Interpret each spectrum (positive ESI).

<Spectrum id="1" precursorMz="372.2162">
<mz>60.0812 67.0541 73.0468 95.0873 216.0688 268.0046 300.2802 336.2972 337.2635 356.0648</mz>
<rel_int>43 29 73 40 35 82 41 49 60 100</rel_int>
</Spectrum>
The ion is C22H30NO4+. Another ion of the same compound would help confirm this. Some main peaks are unassigned, so the spectrum may be mixed. tR 466 s.

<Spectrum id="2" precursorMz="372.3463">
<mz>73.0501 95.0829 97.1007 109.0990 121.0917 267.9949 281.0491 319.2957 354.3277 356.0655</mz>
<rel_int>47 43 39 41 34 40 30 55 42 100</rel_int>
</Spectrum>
Ion formula probably C22H46NO3+. A better scan would help confirm this. Some main peaks are unassigned, so the spectrum may be mixed. tR 457 s.

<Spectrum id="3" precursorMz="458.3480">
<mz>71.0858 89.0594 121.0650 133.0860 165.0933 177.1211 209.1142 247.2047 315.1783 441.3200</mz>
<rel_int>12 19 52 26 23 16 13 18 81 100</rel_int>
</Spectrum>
[M+NH4]+ of C25H44O6; a weak lead is CCCCCCC(C)(C)c1ccc(OCCOCCOCCOCCOCCO)cc1 or something close to it. Confidence 0.52. tR 464 s.
Assigned peaks: 71.0858 C5H11+; 121.0650 C8H9O+; 247.2047 C17H27O+; 315.1783 C16H27O6+; 441.3200 C25H45O6+ (NH3 lost)
Candidates for C25H44O6 [M+NH4]+, with the chance of each: CCCCCCC(C)(C)c1ccc(OCCOCCOCCOCCOCCO)cc1 (0.30); CCCCCCCCCc1ccc(OCCOCCOCCOCCOCCO)cc1 (0.12); CCC(C)CCC(CC)c1ccc(OCCOCCOCCOCCOCCO)cc1 (0.03); none of these (0.55)

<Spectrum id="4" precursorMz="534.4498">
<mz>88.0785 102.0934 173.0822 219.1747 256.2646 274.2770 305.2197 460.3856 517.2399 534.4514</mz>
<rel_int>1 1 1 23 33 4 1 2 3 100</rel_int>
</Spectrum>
Ion formula probably C33H60NO4+. Confidence 0.52. tR 458 s.
Assigned peaks: 219.1747 C15H23O+; 256.2646 C16H34NO+; 274.2770 C16H36NO2+; 534.4514 C33H60NO4+ precursor
Candidates for C33H59NO4 [M+H]+, with the chance of each: CCCCCCCCCCCCN(CCO)CCOC(=O)CCc1cc(C(C)(C)C)c(O)c(C(C)(C)C)c1 (in silico) (0.13); none of these (0.87)

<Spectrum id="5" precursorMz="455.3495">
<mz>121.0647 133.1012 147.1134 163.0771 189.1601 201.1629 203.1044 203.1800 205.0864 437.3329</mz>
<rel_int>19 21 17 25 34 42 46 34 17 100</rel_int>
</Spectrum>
Ion formula probably C30H47O3+. Confidence 0.82. tR 463 s.
Assigned peaks: 121.0647 C8H9O+; 133.1012 C10H13+; 201.1629 C15H21+; 203.1044 C13H15O2+; 203.1800 C15H23+; 205.0864 C12H13O3+
Candidates for C30H46O3 [M+H]+, with the chance of each: 3-Hydroxy-11-ursen-28,13-olide, CC1CCC23CCC4(C)C5(C)CCC6C(C)(C)C(O)CCC6(C)C5C=CC4(OC2=O)C3C1C (0.10); none of these (0.90)

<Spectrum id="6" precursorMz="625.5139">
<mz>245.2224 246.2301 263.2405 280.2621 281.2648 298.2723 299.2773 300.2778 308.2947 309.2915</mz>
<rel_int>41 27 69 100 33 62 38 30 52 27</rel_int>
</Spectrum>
Not annotated. tR 457 s.

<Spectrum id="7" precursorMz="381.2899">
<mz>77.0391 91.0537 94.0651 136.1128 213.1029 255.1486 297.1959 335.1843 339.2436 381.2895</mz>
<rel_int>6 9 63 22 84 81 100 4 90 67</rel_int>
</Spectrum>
[M+H]+ of C25H36N2O; a weak lead is 1,3-bis[2,6-di(propan-2-yl)phenyl]urea, CC(C)c1cccc(C(C)C)c1NC(=O)Nc1c(C(C)C)cccc1C(C)C or something close to it. Confidence 0.52. tR 459 s.
Assigned peaks: 77.0391 C6H5+; 91.0537 C7H7+; 94.0651 C6H8N+; 136.1128 C9H14N+; 213.1029 C13H13N2O+; 255.1486 C16H19N2O+; 297.1959 C19H25N2O+ (C6H12 lost); 339.2436 C22H31N2O+ (C3H6 lost); 381.2895 C25H37N2O+ precursor
Candidates for C25H36N2O [M+H]+, with the chance of each: 1,3-bis[2,6-di(propan-2-yl)phenyl]urea, CC(C)c1cccc(C(C)C)c1NC(=O)Nc1c(C(C)C)cccc1C(C)C (0.37); none of these (0.63)

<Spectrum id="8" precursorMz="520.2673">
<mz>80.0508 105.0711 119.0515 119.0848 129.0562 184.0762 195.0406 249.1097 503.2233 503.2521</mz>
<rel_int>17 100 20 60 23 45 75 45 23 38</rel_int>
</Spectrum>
Low-mass fragments fit 80.0508 C5H6N+. tR 461 s.

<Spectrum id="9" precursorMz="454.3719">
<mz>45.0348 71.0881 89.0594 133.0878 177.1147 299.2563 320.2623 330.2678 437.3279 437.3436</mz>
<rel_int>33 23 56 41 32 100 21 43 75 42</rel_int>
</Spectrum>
The ion is C23H52NO7+. A better scan would help confirm this. Some main peaks are unassigned, so the spectrum may be mixed. tR 459 s.

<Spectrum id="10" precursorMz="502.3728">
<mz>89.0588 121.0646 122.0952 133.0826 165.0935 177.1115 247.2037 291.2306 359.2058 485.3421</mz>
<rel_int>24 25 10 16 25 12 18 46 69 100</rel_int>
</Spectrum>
C27H52NO7+; most likely C27H48O7 as [M+NH4]+. No structure assigned. Confidence 0.88. tR 460 s.
Assigned peaks: 121.0646 C8H9O+; 247.2037 C17H27O+; 359.2058 C18H31O7+; 485.3421 C27H49O7+ (NH3 lost)
Candidates for C27H48O7 [M+NH4]+, with the chance of each: CCCCCCC(C)(C)c1ccc(OCCOCCOCCOCCOCCOCCO)cc1 (0.13); CCCCCCCCCc1ccc(OCCOCCOCCOCCOCCOCCO)cc1 (0.12); none of these (0.75)

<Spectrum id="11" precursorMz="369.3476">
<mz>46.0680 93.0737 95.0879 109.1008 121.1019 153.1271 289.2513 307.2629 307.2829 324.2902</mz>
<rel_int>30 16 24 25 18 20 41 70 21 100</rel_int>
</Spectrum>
Ion formula probably C22H45N2O2+. A better scan would help confirm this. Confidence 0.85. tR 462 s.
Assigned peaks: 109.1008 C8H13+; 121.1019 C9H13+; 153.1271 C10H17O+; 324.2902 C20H38NO2+ (C2H7N lost)

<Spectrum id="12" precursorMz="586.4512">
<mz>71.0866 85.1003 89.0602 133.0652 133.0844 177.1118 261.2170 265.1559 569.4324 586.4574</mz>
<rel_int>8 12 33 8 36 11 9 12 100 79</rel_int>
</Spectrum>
C29H64NO10+; most likely C29H60O10 as [M+NH4]+. No structure assigned. Confidence 0.91. tR 454 s.
Assigned peaks: 71.0866 C5H11+; 85.1003 C6H13+; 89.0602 C4H9O2+; 133.0652 C9H9O+; 133.0844 C6H13O3+; 177.1118 C8H17O4+; 265.1559 C19H21O+; 586.4574 C29H64NO10+ precursor
Candidates for C29H60O10 [M+NH4]+, with the chance of each: CCCCCCCCCCCOCCOCCOCCOCCOCCOCCOCCOCCOCCO (0.49); none of these (0.51)

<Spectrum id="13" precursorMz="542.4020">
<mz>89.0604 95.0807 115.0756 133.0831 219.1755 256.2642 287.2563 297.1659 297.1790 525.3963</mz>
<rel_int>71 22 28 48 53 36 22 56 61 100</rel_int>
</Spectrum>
Low-mass fragments fit 89.0604 C4H9O2+. tR 458 s.

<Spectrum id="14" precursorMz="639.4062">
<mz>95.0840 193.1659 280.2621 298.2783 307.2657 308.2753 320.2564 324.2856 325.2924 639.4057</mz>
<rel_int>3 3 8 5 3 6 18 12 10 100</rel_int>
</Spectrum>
[M+Na]+ of C33H60O10; best candidate, uncertain: Nonoxynol-9, CCCCCCCCCc1ccc(OCCOCCOCCOCCOCCOCCOCCOCCOCCO)cc1. Another ion of the same compound would help confirm this. Confidence 0.52. tR 457 s.
Assigned peaks: 307.2657 C20H35O2+; 325.2924 C24H37+

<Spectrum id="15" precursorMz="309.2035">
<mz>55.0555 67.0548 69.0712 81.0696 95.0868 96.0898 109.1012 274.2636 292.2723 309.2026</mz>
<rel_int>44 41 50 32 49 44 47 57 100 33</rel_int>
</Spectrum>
Low-mass fragments fit 95.0868 C7H11+, 69.0712 C5H9+, 67.0548 C5H7+, 55.0555 C4H7+. tR 454 s.

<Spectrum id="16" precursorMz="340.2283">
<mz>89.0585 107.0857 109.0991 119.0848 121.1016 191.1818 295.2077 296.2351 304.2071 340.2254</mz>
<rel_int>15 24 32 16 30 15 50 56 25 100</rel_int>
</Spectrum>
Precursor loses 2 H2O to 304.2071, CH3NO to 295.2077. Low-mass fragments fit 121.1016 C9H13+, 89.0585 C4H9O2+. tR 454 s.

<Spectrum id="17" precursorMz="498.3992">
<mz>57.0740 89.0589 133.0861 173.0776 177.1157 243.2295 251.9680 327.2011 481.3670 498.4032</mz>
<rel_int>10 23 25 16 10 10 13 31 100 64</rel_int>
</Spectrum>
The ion is C25H56NO8+. A better scan would help confirm this. tR 457 s.

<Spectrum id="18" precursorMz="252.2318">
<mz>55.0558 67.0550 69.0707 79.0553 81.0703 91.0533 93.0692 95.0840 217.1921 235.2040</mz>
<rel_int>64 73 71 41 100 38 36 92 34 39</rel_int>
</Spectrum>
Tentatively the lipid FA 16:2 amide (C16H29NO, [M+H]+). Confidence 0.53. tR 463 s.
Assigned peaks: 55.0558 C4H7+; 67.0550 C5H7+; 69.0707 C5H9+; 79.0553 C6H7+; 81.0703 C6H9+; 91.0533 C7H7+; 93.0692 C7H9+; 95.0840 C7H11+; 235.2040 C16H27O+ (NH3 lost)

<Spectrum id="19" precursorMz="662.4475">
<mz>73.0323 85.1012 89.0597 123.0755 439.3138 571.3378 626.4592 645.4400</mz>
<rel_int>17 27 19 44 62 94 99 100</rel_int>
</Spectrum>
Low-mass fragments fit 89.0597 C4H9O2+, 85.1012 C6H13+. tR 465 s.

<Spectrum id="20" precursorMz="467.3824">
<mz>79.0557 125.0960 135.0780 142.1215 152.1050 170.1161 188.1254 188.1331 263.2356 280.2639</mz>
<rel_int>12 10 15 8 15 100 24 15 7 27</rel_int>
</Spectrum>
Ion formula probably C27H51N2O4+. Confidence 0.71. tR 463 s.
Assigned peaks: 79.0557 C6H7+; 125.0960 C8H13O+; 135.0780 C4H11N2O3+; 142.1215 C8H16NO+; 170.1161 C9H16NO2+; 280.2639 C18H34NO+

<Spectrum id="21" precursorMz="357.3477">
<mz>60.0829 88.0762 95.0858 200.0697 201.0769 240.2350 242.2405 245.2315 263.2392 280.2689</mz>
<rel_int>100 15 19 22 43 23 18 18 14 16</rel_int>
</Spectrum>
Ion formula probably C21H45N2O2+. A better scan would help confirm this. Some main peaks are unassigned, so the spectrum may be mixed. tR 457 s.

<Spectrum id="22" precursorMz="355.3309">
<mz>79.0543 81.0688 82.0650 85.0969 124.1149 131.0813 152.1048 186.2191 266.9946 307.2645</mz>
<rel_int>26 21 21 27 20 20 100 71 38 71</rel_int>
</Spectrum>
Unassigned. tR 461 s.

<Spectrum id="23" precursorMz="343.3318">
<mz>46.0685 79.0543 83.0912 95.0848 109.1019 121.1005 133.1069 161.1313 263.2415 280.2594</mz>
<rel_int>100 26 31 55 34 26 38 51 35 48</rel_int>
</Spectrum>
Low-mass fragments fit 109.1019 C8H13+. tR 456 s.

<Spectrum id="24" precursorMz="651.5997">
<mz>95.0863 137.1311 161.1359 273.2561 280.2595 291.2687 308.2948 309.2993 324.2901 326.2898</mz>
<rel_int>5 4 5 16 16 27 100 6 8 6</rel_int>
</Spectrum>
Ion formula probably C40H79N2O4+. Confidence 0.86. tR 459 s.
Assigned peaks: 95.0863 C7H11+; 137.1311 C10H17+; 291.2687 C20H35O+; 308.2948 C20H38NO+; 324.2901 C20H38NO2+

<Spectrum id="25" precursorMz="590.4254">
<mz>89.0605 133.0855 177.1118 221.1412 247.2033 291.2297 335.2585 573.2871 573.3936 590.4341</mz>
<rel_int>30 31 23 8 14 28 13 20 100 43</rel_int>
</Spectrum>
C31H60NO9+; most likely C31H56O9 as [M+NH4]+. No structure assigned. Confidence 0.75. tR 457 s.
Assigned peaks: 247.2033 C17H27O+; 291.2297 C19H31O2+; 573.3936 C31H57O9+ (NH3 lost)
Candidates for C31H56O9 [M+NH4]+, with the chance of each: CCCCCCC(C)(C)c1ccc(OCCOCCOCCOCCOCCOCCOCCOCCO)cc1 (0.19); CCCCCCCCCc1ccc(OCCOCCOCCOCCOCCOCCOCCOCCO)cc1 (0.18); none of these (0.63)

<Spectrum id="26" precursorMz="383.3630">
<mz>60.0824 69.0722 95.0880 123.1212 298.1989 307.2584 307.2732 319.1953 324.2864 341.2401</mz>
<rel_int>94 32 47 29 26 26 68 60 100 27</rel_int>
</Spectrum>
Low-mass fragments fit 60.0824 C3H10N+. Formula candidates: C23H47N2O2+ (score 0.16, explains 40%). tR 461 s.

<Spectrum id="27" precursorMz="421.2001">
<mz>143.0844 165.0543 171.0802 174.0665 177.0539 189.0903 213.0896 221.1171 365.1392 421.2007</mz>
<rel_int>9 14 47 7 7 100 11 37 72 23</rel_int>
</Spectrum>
C26H29O5+; most likely C26H28O5 as [M+H]+. No structure assigned. Confidence 0.80. tR 455 s.
Assigned peaks: 143.0844 C11H11+; 165.0543 C9H9O3+; 171.0802 C12H11O+; 177.0539 C10H9O3+; 189.0903 C12H13O2+; 213.0896 C14H13O2+; 221.1171 C13H17O3+; 365.1392 C22H21O5+ (C4H8 lost); 421.2007 C26H29O5+ precursor
Candidates for C26H28O5 [M+H]+, with the chance of each: Kanzonol F, COc1c(CC=C(C)C)c(O)cc2c1C1Oc3cc4c(cc3C1CO2)C=CC(C)(C)O4 (0.07); COc1c(CC=C(C)C)c(O)cc2c1C1Oc3c(ccc4c3C=CC(C)(C)O4)C1CO2 (0.05); COc1c2c(cc3c1C1Oc4cc5c(cc4C1CO3)C=CC(C)(C)O5)OC(C)(C)CC2 (in silico) (0.04); none of these (0.84)

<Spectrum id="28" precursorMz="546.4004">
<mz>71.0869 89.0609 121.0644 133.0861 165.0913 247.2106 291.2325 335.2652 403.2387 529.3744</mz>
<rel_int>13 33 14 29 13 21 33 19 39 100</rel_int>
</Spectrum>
Precursor loses NH3 to 529.3744. Low-mass fragments fit 89.0609 C4H9O2+, 71.0869 C5H11+. tR 458 s.

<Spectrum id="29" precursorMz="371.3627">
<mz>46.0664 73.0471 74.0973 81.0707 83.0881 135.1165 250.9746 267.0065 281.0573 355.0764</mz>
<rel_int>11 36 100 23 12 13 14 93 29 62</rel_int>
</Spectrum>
Reads as siloxane background ion. A better scan would help confirm this. Confidence 0.92. tR 457 s.

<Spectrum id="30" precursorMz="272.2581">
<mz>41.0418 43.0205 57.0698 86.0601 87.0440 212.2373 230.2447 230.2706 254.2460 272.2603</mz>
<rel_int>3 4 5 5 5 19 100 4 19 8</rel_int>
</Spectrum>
The ion is C16H34NO2+. Some main peaks are unassigned, so the spectrum may be mixed. tR 458 s.

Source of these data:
Source given for the study: unidentified soil organisms
MS platform: TripleTOF 5600
Run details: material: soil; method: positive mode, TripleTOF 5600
Title: Nitrogen deposition soil samples
